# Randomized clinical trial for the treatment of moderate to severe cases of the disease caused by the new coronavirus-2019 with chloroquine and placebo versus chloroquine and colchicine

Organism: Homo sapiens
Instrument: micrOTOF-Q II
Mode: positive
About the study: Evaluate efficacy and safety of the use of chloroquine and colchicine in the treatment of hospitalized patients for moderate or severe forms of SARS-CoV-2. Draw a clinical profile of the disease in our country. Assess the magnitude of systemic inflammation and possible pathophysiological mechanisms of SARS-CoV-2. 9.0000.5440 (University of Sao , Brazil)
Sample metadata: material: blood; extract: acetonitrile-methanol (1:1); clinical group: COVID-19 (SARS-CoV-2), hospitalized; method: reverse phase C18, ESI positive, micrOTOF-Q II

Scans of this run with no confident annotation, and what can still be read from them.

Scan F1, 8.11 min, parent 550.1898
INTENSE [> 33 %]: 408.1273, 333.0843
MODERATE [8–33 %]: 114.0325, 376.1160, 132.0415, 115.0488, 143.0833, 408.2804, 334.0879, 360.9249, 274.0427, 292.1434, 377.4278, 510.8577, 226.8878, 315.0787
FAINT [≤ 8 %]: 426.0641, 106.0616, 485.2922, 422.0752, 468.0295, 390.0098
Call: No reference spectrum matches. Ranked ion formulas (unconfirmed): C23H34N3NaO9P+ (73% of fragment height). Small ions: 115.0488 C4H7N2O2+.

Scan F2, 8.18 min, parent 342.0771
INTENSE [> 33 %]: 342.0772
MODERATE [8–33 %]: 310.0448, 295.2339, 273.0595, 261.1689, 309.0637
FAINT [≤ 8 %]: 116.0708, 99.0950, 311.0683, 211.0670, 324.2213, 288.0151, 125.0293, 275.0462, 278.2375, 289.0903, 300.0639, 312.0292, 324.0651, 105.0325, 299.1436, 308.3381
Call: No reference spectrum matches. No confident formula. Losses from the precursor: H2O to 324.0651. Small ions: 116.0708 C5H10NO2+.

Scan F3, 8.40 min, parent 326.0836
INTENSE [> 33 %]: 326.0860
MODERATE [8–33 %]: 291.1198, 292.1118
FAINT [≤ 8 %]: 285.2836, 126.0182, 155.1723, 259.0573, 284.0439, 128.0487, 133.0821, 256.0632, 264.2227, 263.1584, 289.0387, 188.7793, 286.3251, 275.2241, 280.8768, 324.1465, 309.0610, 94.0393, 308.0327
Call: Composition C18H14ClFN3+; not identified further.
